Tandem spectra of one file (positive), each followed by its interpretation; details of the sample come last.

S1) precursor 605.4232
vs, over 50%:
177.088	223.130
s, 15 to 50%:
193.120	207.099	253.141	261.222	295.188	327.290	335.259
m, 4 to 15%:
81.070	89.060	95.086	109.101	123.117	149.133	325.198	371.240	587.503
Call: Fragments with one fitting formula: 109.101 C8H13+, 95.086 C7H11+, 81.070 C6H9+. Formula candidates: C30H62NaO10+ (score 0.11, explains 92%). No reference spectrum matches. Observed at 7.8 min.

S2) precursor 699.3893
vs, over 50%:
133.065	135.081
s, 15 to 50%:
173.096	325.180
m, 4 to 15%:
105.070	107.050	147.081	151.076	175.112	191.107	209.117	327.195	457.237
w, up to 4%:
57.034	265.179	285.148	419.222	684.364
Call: Tentatively CCCCOCC(O)COc1ccc(C(C)(C)c2ccc(OCC(O)COc3ccc(C(C)(C)c4ccc(OCC5CO5)cc4)cc3)cc2)cc1 or a related isomer (C43H54O8, [M+H]+). Likely class: Benzene and substituted derivatives. Observed at 7.8 min.
Ranked candidates for C43H54O8 [M+H]+: CCCCOCC(O)COc1ccc(C(C)(C)c2ccc(OCC(O)COc3ccc(C(C)(C)c4ccc(OCC5CO5)cc4)cc3)cc2)cc1 (40%) | CC(C)COCC(O)COc1ccc(C(C)(C)c2ccc(OCC(O)COc3ccc(C(C)(C)c4ccc(OCC5CO5)cc4)cc3)cc2)cc1 (12%) | none of these (48%)
Peak formulas, by exact mass: 105.070 = C8H9+ | 107.050 = C7H7O+ | 133.065 = C9H9O+ | 135.081 = C9H11O+ | 147.081 = C10H11O+ | 151.076 = C9H11O2+ | 173.096 = C12H13O+ | 175.112 = C12H15O+ | 191.107 = C12H15O2+ | 209.117 = C12H17O3+ | 325.180 = C21H25O3+ | 327.195 = C21H27O3+ | 457.237 = C30H33O4+

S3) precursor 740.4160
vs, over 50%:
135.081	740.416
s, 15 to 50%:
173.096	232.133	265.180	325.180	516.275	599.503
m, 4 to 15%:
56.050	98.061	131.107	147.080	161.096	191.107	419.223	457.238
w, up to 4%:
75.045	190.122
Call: Tentative composition C45H58NO8+. Observed at 7.8 min.
Peak formulas, by exact mass: 56.050 = C3H6N+ | 98.061 = C5H8NO+ | 131.107 = C7H15O2+ | 135.081 = C9H11O+ | 147.080 = C10H11O+ | 161.096 = C11H13O+ | 173.096 = C12H13O+ | 191.107 = C12H15O2+ | 232.133 = C14H18NO2+ | 265.180 = C16H25O3+ | 325.180 = C21H25O3+ | 419.223 = C27H31O4+ | 457.238 = C30H33O4+ | 516.275 = C32H38NO5+ | 740.416 = C45H58NO8+ precursor

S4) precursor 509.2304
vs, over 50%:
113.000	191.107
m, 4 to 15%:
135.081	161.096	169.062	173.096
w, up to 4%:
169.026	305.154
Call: Tentative composition C26H38O8P+. Observed at 7.8 min.
Peak formulas, by exact mass: 113.000 = CH6O4P+ | 135.081 = C9H11O+ | 161.096 = C11H13O+ | 169.062 = C5H14O4P+ | 173.096 = C12H13O+ | 191.107 = C12H15O2+

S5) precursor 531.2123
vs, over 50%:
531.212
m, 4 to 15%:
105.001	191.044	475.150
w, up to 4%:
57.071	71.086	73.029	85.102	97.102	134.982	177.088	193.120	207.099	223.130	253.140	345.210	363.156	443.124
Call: Mass differences fit C4H8 to 475.150. Fragments with one fitting formula: 97.102 C7H13+, 85.102 C6H13+, 73.029 C3H5O2+, 71.086 C5H11+, 57.071 C4H9+. No formula scored well. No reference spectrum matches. Observed at 7.8 min.

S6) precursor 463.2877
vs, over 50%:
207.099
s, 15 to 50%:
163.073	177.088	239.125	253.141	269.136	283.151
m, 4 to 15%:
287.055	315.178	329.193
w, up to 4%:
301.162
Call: Tentative composition C19H39N6O7+. Observed at 7.8 min.
Peak formulas, by exact mass: 163.073 = C6H7N6+ | 177.088 = C7H9N6+ | 207.099 = C8H11N6O+ | 269.136 = C9H21N2O7+ | 283.151 = C10H23N2O7+ | 315.178 = C12H23N6O4+ | 329.193 = C13H25N6O4+

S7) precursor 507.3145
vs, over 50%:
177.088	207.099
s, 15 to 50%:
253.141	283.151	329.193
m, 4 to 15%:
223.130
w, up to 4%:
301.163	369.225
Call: No formula scored well. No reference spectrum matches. Observed at 7.9 min.

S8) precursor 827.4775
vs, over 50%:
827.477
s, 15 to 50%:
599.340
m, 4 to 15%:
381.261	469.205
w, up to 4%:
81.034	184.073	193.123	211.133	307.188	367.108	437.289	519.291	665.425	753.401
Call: Ion formula C43H71O15+; adduct and structure open. This ion alone may not settle the call. Observed at 7.9 min.

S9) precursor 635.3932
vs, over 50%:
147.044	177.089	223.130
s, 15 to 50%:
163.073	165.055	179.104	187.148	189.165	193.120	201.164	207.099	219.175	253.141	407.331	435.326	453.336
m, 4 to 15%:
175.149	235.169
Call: C39H55O7+; most likely C39H54O7 as [M+H]+. No structure assigned. This scan alone may not settle the call. Observed at 7.9 min.
Peak formulas, by exact mass: 147.044 = C9H7O2+ | 165.055 = C9H9O3+ | 175.149 = C13H19+ | 187.148 = C14H19+ | 189.165 = C14H21+ | 201.164 = C15H21+ | 219.175 = C15H23O+ | 235.169 = C15H23O2+ | 407.331 = C29H43O+ | 435.326 = C30H43O2+ | 453.336 = C30H45O3+

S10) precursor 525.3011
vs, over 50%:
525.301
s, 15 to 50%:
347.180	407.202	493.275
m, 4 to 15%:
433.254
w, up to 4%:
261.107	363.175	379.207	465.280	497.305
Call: Mass differences fit CH4O to 493.275, C2H4O2 to 465.280. Formula candidates: C35H41O4+ (score 0.49, explains 93%). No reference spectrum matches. Observed at 8.0 min.

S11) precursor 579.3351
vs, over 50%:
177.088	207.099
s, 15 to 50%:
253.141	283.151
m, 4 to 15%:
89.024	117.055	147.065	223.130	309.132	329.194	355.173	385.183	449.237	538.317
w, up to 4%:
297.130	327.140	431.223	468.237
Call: Fragments with one fitting formula: 117.055 C5H9O3+, 89.024 C3H5O3+. No formula scored well. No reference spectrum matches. Observed at 8.0 min.

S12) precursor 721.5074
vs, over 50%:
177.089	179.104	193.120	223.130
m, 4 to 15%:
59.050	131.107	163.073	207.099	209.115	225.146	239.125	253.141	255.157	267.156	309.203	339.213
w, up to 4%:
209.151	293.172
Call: Fragments with one fitting formula: 131.107 C7H15O2+, 59.050 C3H7O+. No formula scored well. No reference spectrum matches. Observed at 8.0 min.

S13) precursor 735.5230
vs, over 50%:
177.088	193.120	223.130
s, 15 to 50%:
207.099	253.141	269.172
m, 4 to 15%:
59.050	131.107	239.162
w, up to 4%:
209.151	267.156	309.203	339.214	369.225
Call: Fragments with one fitting formula: 131.107 C7H15O2+. Formula candidates: C37H76NaO12+ (score 0.25, explains 98%). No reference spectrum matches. Observed at 8.0 min.

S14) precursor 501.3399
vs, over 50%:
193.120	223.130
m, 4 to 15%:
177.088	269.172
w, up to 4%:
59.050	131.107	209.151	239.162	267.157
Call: Formula candidates: C25H50NaO8+ (score 0.26, explains 100%). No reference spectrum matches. Observed at 8.1 min.

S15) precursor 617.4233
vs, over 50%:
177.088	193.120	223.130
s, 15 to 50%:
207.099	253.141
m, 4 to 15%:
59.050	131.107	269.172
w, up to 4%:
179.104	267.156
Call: Tentative composition C40H57O5+. This scan alone may not settle the call. Much of the strong signal is not assigned to this ion. Observed at 8.1 min.

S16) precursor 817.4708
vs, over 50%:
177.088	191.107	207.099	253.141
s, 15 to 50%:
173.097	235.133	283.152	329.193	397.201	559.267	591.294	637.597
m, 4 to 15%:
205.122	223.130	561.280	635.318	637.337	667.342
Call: Tentative composition C40H74KO14+. This ion alone may not settle the call. Much of the strong signal is not assigned to this ion. Observed at 8.1 min.

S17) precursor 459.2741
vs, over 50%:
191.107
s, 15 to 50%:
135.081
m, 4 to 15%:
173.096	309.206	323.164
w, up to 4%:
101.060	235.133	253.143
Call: Likely CCCCOCCOCC(O)COc1ccc(C(C)(C)c2ccc(OCC3CO3)cc2)cc1 (C27H38O6, [M+H]+). Likely class: Benzene and substituted derivatives. Observed at 8.1 min.
Ranked candidates for C27H38O6 [M+H]+: CCCCOCCOCC(O)COc1ccc(C(C)(C)c2ccc(OCC3CO3)cc2)cc1 (71%) | none of these (29%)
Peak formulas, by exact mass: 135.081 = C9H11O+ | 173.096 = C12H13O+ | 191.107 = C12H15O2+ | 309.206 = C18H29O4+

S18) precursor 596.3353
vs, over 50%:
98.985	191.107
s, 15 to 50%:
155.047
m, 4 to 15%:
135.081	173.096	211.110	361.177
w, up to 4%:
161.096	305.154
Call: C31H51NO8P+; most likely C31H47O8P as [M+NH4]+. No structure assigned. Observed at 8.1 min.
Peak formulas, by exact mass: 98.985 = H4O4P+ | 135.081 = C9H11O+ | 155.047 = C4H12O4P+ | 173.096 = C12H13O+ | 191.107 = C12H15O2+ | 211.110 = C8H20O4P+ | 361.177 = C17H30O6P+

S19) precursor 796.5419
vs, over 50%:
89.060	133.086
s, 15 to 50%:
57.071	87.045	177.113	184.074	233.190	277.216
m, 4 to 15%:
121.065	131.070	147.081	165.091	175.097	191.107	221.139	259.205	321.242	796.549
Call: Fragments with one fitting formula: 133.086 C6H13O3+, 121.065 C8H9O+, 89.060 C4H9O2+, 87.045 C4H7O2+, 57.071 C4H9+. Commonly read as 133.086 (polyethylene glycol unit), 89.060 (polyethylene glycol unit), though other structures fit. No formula scored well. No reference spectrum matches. Observed at 8.2 min.

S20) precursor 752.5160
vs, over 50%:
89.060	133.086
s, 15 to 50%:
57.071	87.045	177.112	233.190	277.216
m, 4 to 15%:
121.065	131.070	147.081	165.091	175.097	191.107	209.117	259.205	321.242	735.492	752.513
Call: Likely CC(C)(C)CC(C)(C)c1ccc(OCCOCCOCCOCCOCCOCCOCCOCCOCCOCCOCCOCCO)cc1 (C38H70O13, [M+NH4]+). Likely class: Benzene and substituted derivatives. Observed at 8.2 min.
Ranked candidates for C38H70O13 [M+NH4]+: CC(C)(C)CC(C)(C)c1ccc(OCCOCCOCCOCCOCCOCCOCCOCCOCCOCCOCCOCCO)cc1 (74%) | CCCCCCCCc1ccc(OCCOCCOCCOCCOCCOCCOCCOCCOCCOCCOCCOCCO)cc1 (4%) | none of these (22%)
Peak formulas, by exact mass: 57.071 = C4H9+ | 87.045 = C4H7O2+ | 89.060 = C4H9O2+ | 121.065 = C8H9O+ | 131.070 = C6H11O3+ | 133.086 = C6H13O3+ | 147.081 = C10H11O+ | 165.091 = C10H13O2+ | 175.097 = C8H15O4+ | 177.112 = C8H17O4+ | 191.107 = C12H15O2+ | 209.117 = C12H17O3+ | 233.190 = C16H25O+ | 259.205 = C18H27O+ | 277.216 = C18H29O2+ | 321.242 = C20H33O3+ | 735.492 = C38H71O13+ | 752.513 = C38H74NO13+ precursor

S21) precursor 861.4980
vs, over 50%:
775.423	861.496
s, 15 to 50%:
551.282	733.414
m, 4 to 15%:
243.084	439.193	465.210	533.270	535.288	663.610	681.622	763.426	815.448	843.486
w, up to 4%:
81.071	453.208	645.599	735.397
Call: Tentative composition C45H74NaO14+. Observed at 8.2 min.
Peak formulas, by exact mass: 243.084 = C9H16NaO6+ | 465.210 = C22H34NaO9+ | 533.270 = C27H42NaO9+ | 551.282 = C27H44NaO10+ | 775.423 = C40H64NaO13+ | 843.486 = C45H72NaO13+ | 861.496 = C45H74NaO14+ precursor

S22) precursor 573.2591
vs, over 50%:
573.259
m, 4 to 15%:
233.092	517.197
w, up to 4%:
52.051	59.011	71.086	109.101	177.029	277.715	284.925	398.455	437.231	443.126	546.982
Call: C29H43NaO8P+; most likely C29H43O8P as [M+Na]+. No structure assigned. This ion alone may not settle the call. Observed at 8.2 min.
Peak formulas, by exact mass: 71.086 = C5H11+ | 109.101 = C8H13+ | 177.029 = C4H11NaO4P+ | 233.092 = C8H19NaO4P+ | 443.126 = C21H25NaO7P+ | 517.197 = C25H35NaO8P+ | 573.259 = C29H43NaO8P+ precursor

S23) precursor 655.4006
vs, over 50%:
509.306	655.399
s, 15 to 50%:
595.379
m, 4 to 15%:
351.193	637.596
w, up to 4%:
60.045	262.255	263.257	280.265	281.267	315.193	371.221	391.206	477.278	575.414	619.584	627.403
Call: Mass differences fit C2H4O2 to 595.379. Fragments with one fitting formula: 60.045 C2H6NO+. No formula scored well. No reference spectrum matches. Observed at 8.2 min.

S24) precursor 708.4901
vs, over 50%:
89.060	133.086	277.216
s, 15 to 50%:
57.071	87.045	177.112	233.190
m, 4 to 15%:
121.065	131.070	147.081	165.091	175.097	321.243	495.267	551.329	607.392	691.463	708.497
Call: [M+NH4]+ of C36H66O12; best candidate, uncertain: Octoxynol-11, CC(C)(C)CC(C)(C)c1ccc(OCCOCCOCCOCCOCCOCCOCCOCCOCCOCCOCCO)cc1. Observed at 8.2 min.
Ranked candidates for C36H66O12 [M+NH4]+: Octoxynol-11, CC(C)(C)CC(C)(C)c1ccc(OCCOCCOCCOCCOCCOCCOCCOCCOCCOCCOCCO)cc1 (57%) | CCCCCCCCc1ccc(OCCOCCOCCOCCOCCOCCOCCOCCOCCOCCOCCO)cc1 (8%) | none of these (35%)
Peak formulas, by exact mass: 57.071 = C4H9+ | 87.045 = C4H7O2+ | 89.060 = C4H9O2+ | 121.065 = C8H9O+ | 131.070 = C6H11O3+ | 133.086 = C6H13O3+ | 147.081 = C10H11O+ | 165.091 = C10H13O2+ | 175.097 = C8H15O4+ | 177.112 = C8H17O4+ | 233.190 = C16H25O+ | 277.216 = C18H29O2+ | 321.243 = C20H33O3+ | 691.463 = C36H67O12+ | 708.497 = C36H70NO12+ precursor

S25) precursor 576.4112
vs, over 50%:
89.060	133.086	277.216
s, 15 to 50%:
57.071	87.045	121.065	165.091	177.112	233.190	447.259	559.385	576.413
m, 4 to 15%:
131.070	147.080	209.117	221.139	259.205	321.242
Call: [M+NH4]+ of C30H54O9; best candidate, uncertain: Anapoe-X-114, CC(C)(C)CC(C)(C)c1ccc(OCCOCCOCCOCCOCCOCCOCCOCCO)cc1. Observed at 8.2 min.
Ranked candidates for C30H54O9 [M+NH4]+: Anapoe-X-114, CC(C)(C)CC(C)(C)c1ccc(OCCOCCOCCOCCOCCOCCOCCOCCO)cc1 (54%) | CCCCCCCCc1ccc(OCCOCCOCCOCCOCCOCCOCCOCCO)cc1 (11%) | none of these (35%)
Peak formulas, by exact mass: 57.071 = C4H9+ | 87.045 = C4H7O2+ | 89.060 = C4H9O2+ | 121.065 = C8H9O+ | 131.070 = C6H11O3+ | 133.086 = C6H13O3+ | 147.080 = C10H11O+ | 165.091 = C10H13O2+ | 177.112 = C8H17O4+ | 209.117 = C12H17O3+ | 221.139 = C10H21O5+ | 233.190 = C16H25O+ | 259.205 = C18H27O+ | 277.216 = C18H29O2+ | 447.259 = C22H39O9+ | 559.385 = C30H55O9+ | 576.413 = C30H58NO9+ precursor

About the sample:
Source: Quercus muehlenbergii
Acquired on: Orbitrap Fusion
This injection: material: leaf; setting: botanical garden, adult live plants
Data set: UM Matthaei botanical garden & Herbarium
Keywords: Plant peptides
